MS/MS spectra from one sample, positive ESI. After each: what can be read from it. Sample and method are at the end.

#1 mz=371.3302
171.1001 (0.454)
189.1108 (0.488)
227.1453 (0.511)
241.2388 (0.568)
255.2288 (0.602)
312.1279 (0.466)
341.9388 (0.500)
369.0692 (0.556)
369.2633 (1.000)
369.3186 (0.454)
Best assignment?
Tentative composition C21H43N2O3+. This scan alone may not settle the call. Some main peaks are unassigned, so the spectrum may be mixed. It comes off at 5.7 min.

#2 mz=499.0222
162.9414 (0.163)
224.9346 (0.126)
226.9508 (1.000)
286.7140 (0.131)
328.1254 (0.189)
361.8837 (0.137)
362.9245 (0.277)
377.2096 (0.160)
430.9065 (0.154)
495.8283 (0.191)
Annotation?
Likely inorganic or metal-containing ion. It comes off at 8.8 min.

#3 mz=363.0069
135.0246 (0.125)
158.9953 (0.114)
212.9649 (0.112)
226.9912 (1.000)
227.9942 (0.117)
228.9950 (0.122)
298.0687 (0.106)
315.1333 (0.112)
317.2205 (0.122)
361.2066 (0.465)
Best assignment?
Likely inorganic or metal-containing ion. This scan alone may not settle the call. It comes off at 9.2 min.

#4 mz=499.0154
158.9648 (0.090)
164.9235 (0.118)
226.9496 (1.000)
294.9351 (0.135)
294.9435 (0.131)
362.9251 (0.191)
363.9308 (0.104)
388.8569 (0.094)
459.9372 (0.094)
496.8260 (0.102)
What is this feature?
Likely inorganic or metal-containing ion. It comes off at 9.3 min.

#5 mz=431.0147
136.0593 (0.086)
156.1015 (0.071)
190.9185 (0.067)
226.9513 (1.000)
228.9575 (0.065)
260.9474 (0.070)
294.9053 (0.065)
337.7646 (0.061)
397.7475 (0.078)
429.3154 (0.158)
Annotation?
Likely inorganic or metal-containing ion. It comes off at 9.3 min.

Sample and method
Study organism: Homo sapiens
MS platform: maXis
Study design: Skin swabs from many body sites of two healthy volunteers were analysed by LC-MS/MS to map the molecular composition of the skin surface in 3D. Beauty products used by the subjects and blanks are also included.
Dataset: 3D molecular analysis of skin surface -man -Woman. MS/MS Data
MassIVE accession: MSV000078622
